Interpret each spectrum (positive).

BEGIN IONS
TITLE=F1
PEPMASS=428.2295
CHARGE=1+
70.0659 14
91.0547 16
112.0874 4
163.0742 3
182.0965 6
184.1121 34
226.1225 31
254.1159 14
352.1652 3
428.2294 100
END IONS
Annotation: Low-mass fragments fit 112.0874 C5H10N3+, 91.0547 C7H7+. Commonly read as 91.0547 (benzyl or tropylium), though other structures fit. Eluted at 157 s.

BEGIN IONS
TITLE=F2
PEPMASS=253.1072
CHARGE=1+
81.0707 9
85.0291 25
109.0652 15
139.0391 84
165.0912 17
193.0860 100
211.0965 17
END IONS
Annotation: Low-mass fragments fit 139.0391 C7H7O3+, 109.0652 C7H9O+, 85.0291 C4H5O2+. Eluted at 169 s.

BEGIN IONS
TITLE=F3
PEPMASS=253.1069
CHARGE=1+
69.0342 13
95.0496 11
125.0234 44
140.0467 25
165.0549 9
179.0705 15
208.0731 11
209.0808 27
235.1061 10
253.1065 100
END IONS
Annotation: Low-mass fragments fit 125.0234 C6H5O3+, 95.0496 C6H7O+. Eluted at 133 s.

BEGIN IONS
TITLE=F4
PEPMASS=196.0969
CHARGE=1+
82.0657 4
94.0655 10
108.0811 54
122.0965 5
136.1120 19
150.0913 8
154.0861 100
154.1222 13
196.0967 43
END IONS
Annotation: Low-mass fragments fit 150.0913 C9H12NO+, 136.1120 C9H14N+, 108.0811 C7H10N+, 94.0655 C6H8N+. Eluted at 138 s.

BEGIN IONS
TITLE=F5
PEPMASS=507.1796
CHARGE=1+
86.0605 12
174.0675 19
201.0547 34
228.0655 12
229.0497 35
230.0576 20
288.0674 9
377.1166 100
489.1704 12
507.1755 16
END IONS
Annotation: Low-mass fragments fit 86.0605 C4H8NO+. Eluted at 154 s.

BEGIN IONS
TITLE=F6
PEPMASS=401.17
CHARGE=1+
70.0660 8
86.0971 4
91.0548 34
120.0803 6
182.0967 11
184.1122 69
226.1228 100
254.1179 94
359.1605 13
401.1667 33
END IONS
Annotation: Low-mass fragments fit 91.0548 C7H7+. Commonly read as 91.0548 (benzyl or tropylium), though other structures fit. Eluted at 176 s.

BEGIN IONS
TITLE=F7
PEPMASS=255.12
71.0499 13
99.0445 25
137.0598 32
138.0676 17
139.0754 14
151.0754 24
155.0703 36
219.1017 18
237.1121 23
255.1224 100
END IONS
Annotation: Low-mass fragments fit 99.0445 C5H7O2+. Eluted at 151 s.

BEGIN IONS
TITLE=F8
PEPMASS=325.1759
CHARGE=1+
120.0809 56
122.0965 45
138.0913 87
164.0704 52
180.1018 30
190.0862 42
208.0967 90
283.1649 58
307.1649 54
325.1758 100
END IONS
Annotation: Low-mass fragments fit 138.0913 C8H12NO+, 122.0965 C8H12N+, 120.0809 C8H10N+. Commonly read as 120.0809 (phenylalanine immonium), though other structures fit. Eluted at 146 s.

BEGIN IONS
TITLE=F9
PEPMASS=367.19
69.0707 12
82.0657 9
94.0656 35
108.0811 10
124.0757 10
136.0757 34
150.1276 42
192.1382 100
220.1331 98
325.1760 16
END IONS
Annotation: Low-mass fragments fit 136.0757 C8H10NO+, 124.0757 C7H10NO+, 108.0811 C7H10N+, 94.0656 C6H8N+, 82.0657 C5H8N+. Commonly read as 136.0757 (tyrosine immonium), though other structures fit. Eluted at 172 s.

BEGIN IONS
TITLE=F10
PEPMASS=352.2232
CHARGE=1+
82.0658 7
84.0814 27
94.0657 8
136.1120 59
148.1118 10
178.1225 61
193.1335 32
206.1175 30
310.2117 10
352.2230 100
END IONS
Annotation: Low-mass fragments fit 136.1120 C9H14N+, 94.0657 C6H8N+, 84.0814 C5H10N+. Commonly read as 84.0814 (lysine or pipecolate immonium), though other structures fit. Eluted at 136 s.

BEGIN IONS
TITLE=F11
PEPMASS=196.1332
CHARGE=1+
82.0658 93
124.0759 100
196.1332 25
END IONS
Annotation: Low-mass fragments fit 124.0759 C7H10NO+, 82.0658 C5H8N+. Eluted at 167 s.

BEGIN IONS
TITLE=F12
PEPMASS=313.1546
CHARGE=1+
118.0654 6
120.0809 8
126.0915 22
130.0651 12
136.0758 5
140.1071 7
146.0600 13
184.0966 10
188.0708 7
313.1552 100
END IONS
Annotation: Low-mass fragments fit 146.0600 C9H8NO+, 140.1071 C8H14NO+, 136.0758 C8H10NO+, 130.0651 C9H8N+, 126.0915 C7H12NO+, 120.0809 C8H10N+, 118.0654 C8H8N+. Commonly read as 136.0758 (tyrosine immonium), 130.0651 (indole methylene), 120.0809 (phenylalanine immonium), though other structures fit. Eluted at 143 s.

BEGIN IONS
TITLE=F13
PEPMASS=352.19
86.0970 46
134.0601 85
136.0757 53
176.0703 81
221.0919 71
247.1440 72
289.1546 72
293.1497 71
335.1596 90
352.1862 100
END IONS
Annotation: Low-mass fragments fit 136.0757 C8H10NO+, 134.0601 C8H8NO+, 86.0970 C5H12N+. Commonly read as 136.0757 (tyrosine immonium), 86.0970 (leucine or isoleucine immonium), though other structures fit. Eluted at 156 s.

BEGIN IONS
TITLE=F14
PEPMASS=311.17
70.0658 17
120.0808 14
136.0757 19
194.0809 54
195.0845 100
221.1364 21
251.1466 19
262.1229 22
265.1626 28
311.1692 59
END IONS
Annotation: Low-mass fragments fit 136.0757 C8H10NO+, 120.0808 C8H10N+, 70.0658 C4H8N+. Commonly read as 136.0757 (tyrosine immonium), 70.0658 (proline immonium), though other structures fit. Eluted at 138 s.

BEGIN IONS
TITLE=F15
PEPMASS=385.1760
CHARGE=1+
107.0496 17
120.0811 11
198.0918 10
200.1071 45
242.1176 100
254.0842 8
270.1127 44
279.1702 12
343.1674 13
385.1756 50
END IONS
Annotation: Low-mass fragments fit 120.0811 C8H10N+, 107.0496 C7H7O+. Eluted at 160 s.

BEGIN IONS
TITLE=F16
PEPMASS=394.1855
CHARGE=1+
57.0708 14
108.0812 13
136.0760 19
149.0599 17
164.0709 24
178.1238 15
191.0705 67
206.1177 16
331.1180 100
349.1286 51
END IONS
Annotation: Low-mass fragments fit 136.0760 C8H10NO+, 108.0812 C7H10N+. Commonly read as 136.0760 (tyrosine immonium), though other structures fit. Eluted at 176 s.

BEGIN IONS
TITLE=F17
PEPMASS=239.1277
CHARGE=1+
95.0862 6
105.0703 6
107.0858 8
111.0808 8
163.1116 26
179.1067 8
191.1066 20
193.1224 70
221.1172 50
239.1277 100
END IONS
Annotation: Low-mass fragments fit 111.0808 C7H11O+, 107.0858 C8H11+, 105.0703 C8H9+, 95.0862 C7H11+. Eluted at 162 s.

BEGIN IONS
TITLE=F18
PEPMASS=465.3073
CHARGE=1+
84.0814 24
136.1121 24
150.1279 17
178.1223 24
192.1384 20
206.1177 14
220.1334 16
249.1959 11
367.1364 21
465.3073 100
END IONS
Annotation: Low-mass fragments fit 150.1279 C10H16N+, 136.1121 C9H14N+, 84.0814 C5H10N+. Commonly read as 84.0814 (lysine or pipecolate immonium), though other structures fit. Eluted at 158 s.

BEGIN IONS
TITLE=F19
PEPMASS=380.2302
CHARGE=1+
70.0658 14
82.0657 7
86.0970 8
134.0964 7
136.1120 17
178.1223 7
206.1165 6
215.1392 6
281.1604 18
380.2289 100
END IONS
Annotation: Low-mass fragments fit 136.1120 C9H14N+, 134.0964 C9H12N+, 86.0970 C5H12N+, 82.0657 C5H8N+. Commonly read as 86.0970 (leucine or isoleucine immonium), though other structures fit. Eluted at 137 s.

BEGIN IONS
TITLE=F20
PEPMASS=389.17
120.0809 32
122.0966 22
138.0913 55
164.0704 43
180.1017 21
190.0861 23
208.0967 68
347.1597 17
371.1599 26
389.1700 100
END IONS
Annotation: Low-mass fragments fit 138.0913 C8H12NO+, 122.0966 C8H12N+, 120.0809 C8H10N+. Commonly read as 120.0809 (phenylalanine immonium), though other structures fit. Eluted at 136 s.

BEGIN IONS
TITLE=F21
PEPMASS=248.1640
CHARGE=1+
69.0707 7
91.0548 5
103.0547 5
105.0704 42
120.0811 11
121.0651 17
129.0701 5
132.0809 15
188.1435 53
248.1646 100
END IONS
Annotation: Low-mass fragments fit 132.0809 C9H10N+, 129.0701 C10H9+, 121.0651 C8H9O+, 120.0811 C8H10N+, 105.0704 C8H9+, 103.0547 C8H7+, 91.0548 C7H7+. Commonly read as 120.0811 (phenylalanine immonium), though other structures fit. Eluted at 170 s.

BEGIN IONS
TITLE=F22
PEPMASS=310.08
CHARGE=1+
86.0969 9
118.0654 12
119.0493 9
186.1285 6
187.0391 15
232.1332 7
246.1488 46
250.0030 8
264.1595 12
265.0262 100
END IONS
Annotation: Low-mass fragments fit 118.0654 C8H8N+, 86.0969 C5H12N+. Eluted at 164 s.

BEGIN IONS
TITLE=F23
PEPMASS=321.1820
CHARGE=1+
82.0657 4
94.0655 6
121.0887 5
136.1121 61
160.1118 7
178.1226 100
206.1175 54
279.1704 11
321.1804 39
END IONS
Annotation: Low-mass fragments fit 136.1121 C9H14N+, 94.0655 C6H8N+. Eluted at 169 s.

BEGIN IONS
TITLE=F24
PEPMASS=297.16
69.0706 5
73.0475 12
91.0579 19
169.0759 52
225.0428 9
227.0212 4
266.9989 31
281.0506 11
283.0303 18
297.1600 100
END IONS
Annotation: Likely calcium adduct ion: CaC12H25N4O2+. Estimated probability 0.88. Eluted at 133 s.

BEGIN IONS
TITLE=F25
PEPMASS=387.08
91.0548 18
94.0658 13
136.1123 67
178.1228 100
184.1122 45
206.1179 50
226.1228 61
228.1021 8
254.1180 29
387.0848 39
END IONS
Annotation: Low-mass fragments fit 136.1123 C9H14N+, 94.0658 C6H8N+, 91.0548 C7H7+. Commonly read as 91.0548 (benzyl or tropylium), though other structures fit. Eluted at 173 s.

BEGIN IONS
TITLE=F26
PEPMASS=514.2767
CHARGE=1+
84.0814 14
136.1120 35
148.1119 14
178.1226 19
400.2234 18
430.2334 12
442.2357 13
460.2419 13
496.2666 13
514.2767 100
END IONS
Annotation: Low-mass fragments fit 136.1120 C9H14N+, 84.0814 C5H10N+. Commonly read as 84.0814 (lysine or pipecolate immonium), though other structures fit. Eluted at 134 s.

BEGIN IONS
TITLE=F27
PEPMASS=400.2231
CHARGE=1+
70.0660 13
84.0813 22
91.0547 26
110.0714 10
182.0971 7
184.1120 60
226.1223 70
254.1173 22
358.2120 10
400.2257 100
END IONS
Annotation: Low-mass fragments fit 110.0714 C5H8N3+, 91.0547 C7H7+, 84.0813 C5H10N+. Commonly read as 91.0547 (benzyl or tropylium), 84.0813 (lysine or pipecolate immonium), though other structures fit. Eluted at 157 s.

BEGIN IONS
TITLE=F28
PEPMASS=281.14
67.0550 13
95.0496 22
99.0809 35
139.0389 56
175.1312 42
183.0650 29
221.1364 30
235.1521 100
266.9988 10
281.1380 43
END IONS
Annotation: Low-mass fragments fit 139.0389 C7H7O3+, 99.0809 C6H11O+, 95.0496 C6H7O+. Eluted at 157 s.

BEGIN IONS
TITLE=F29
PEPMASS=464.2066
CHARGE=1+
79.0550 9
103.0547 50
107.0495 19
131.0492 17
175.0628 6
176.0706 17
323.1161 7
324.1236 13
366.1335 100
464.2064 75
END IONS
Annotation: Low-mass fragments fit 131.0492 C9H7O+, 107.0495 C7H7O+, 103.0547 C8H7+. Eluted at 158 s.

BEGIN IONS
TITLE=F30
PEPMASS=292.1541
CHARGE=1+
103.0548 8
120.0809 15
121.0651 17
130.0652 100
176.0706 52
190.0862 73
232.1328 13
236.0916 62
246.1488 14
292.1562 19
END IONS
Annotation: Low-mass fragments fit 130.0652 C9H8N+, 121.0651 C8H9O+, 120.0809 C8H10N+, 103.0548 C8H7+. Commonly read as 130.0652 (indole methylene), 120.0809 (phenylalanine immonium), though other structures fit. Eluted at 168 s.

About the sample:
Sample origin: Nigrospora oryzae
Instrument: Q Exactive Plus
Preparation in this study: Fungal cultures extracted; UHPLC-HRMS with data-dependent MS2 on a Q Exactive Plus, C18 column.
Method: UHPLC-HRMS ddMS2 C18 Q Exactive Plus
Study: environmental fungi dataset 01
Tags: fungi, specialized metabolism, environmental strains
